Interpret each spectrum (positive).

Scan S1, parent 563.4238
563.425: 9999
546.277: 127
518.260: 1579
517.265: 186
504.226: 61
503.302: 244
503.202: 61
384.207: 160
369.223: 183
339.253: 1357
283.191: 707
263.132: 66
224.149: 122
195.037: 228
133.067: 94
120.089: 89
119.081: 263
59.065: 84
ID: Tentative composition C32H60NaO6+. Another ion of the same compound would help confirm this. Eluted at 2.0 min.

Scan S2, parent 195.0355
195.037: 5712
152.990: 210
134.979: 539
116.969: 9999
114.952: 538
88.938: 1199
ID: Likely inorganic or metal-containing ion. Eluted at 2.0 min.

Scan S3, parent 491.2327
491.232: 2329 precursor
438.348: 272
435.169: 9999 C19H33O7P2+
379.120: 469
379.102: 1113
361.112: 317
229.002: 4626 C5H11O6P2+
211.136: 328
198.997: 253
195.037: 285
183.043: 2350
165.031: 1271 C5H10O4P+
117.011: 401
ID: Tentative composition C23H41O7P2+. Eluted at 1.9 min.

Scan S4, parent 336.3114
319.287: 2927 C18H39O4+
151.097: 9999 C6H15O4+
133.086: 726
89.061: 2707
ID: [M+NH4]+ of C18H38O4; probably Triethylene Glycol Monododecyl Ether, CCCCCCCCCCCCOCCOCCOCCO or a near isomer. Likely class: Organooxygen compounds. Eluted at 1.9 min.
Candidates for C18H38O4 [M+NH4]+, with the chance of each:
Triethylene Glycol Monododecyl Ether, CCCCCCCCCCCCOCCOCCOCCO (70%)
2-[2-[2-(10-methylundecoxy)ethoxy]ethoxy]ethanol, CC(C)CCCCCCCCCOCCOCCOCCO (6%)
2-[2-[2-(3-methylundecoxy)ethoxy]ethoxy]ethanol, CCCCCCCCC(C)CCOCCOCCOCCO (5%)
2-[2-[2-(9-methylundecoxy)ethoxy]ethoxy]ethanol, CCC(C)CCCCCCCCOCCOCCOCCO (4%)
2-[2-[2-(5-methylundecoxy)ethoxy]ethoxy]ethanol, CCCCCCC(C)CCCCOCCOCCOCCO (3%)
none of these (12%)

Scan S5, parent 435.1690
435.170: 9999 precursor
417.170: 254
379.107: 1774 C15H25O7P2+
361.109: 142
334.181: 137
314.998: 177
305.028: 174
229.004: 6025
198.996: 123
195.036: 335
183.043: 2334
165.030: 1789 C5H10O4P+
147.115: 121
147.020: 824 C5H8O3P+
129.019: 198
117.010: 931
83.053: 334
ID: Ion C19H33O7P2+, likely [M+H]+ of C19H32O7P2; structure open. Eluted at 2.0 min.
Candidates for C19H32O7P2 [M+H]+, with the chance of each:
CC(C)(C)c1ccc(OP2OCC(CO)(COP(O)O)CO2)c(C(C)(C)C)c1 (in silico) (18%)
none of these (82%)

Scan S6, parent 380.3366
380.337: 3283 precursor
363.311: 6772 C20H43O5+
338.211: 209
320.198: 1462
195.123: 9999 C8H19O5+
177.114: 550
151.097: 305
133.086: 1756
89.061: 1649
ID: [M+NH4]+ of C20H42O5; probably 3,6,9,12-Tetraoxatetracosan-1-ol, CCCCCCCCCCCCOCCOCCOCCOCCO or a near isomer. Likely class: Organooxygen compounds. Eluted at 1.9 min.
Candidates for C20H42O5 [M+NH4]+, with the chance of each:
3,6,9,12-Tetraoxatetracosan-1-ol, CCCCCCCCCCCCOCCOCCOCCOCCO (79%)
2-[2-[2-[2-(3-methylundecoxy)ethoxy]ethoxy]ethoxy]ethanol, CCCCCCCCC(C)CCOCCOCCOCCOCCO (4%)
none of these (17%)

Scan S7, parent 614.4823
614.484: 9999 precursor
612.516: 119
597.458: 585 C31H65O10+
415.255: 4843 C18H39O10+
371.228: 254 C16H35O9+
327.202: 175
309.191: 101
265.165: 119
221.138: 247 C10H21O5+
177.112: 729 C8H17O4+
133.086: 1223 C6H13O3+
89.061: 563 C4H9O2+
ID: Ion C31H68NO10+, likely [M+NH4]+ of C31H64O10; structure open. Eluted at 2.0 min.
Candidates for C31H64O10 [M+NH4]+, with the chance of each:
CCCCCCCCCCCCCOCCOCCOCCOCCOCCOCCOCCOCCOCCO (5%)
CCCCCCCC(CCCCC)OCCOCCOCCOCCOCCOCCOCCOCCOCCO (5%)
CCCCCCCCCCCC(C)OCCOCCOCCOCCOCCOCCOCCOCCOCCO (in silico) (3%)
none of these (87%)

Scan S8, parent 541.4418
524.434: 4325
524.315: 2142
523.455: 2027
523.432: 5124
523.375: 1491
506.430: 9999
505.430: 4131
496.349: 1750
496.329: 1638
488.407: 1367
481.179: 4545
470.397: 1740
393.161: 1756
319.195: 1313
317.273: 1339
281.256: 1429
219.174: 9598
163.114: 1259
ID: Precursor loses H2O to 523.432. Formula: undetermined. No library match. Eluted at 2.0 min.

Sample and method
Species: Homo sapiens
Study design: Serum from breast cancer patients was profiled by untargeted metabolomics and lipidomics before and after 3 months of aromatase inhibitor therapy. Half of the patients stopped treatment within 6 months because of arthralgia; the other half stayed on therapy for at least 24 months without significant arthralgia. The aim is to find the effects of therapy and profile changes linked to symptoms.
Clinical group: stopped therapy within 6 months due to arthralgia
Treatment: aromatase inhibitor therapy
Method: positive mode
Material: serum
Time: 3 months
Dataset: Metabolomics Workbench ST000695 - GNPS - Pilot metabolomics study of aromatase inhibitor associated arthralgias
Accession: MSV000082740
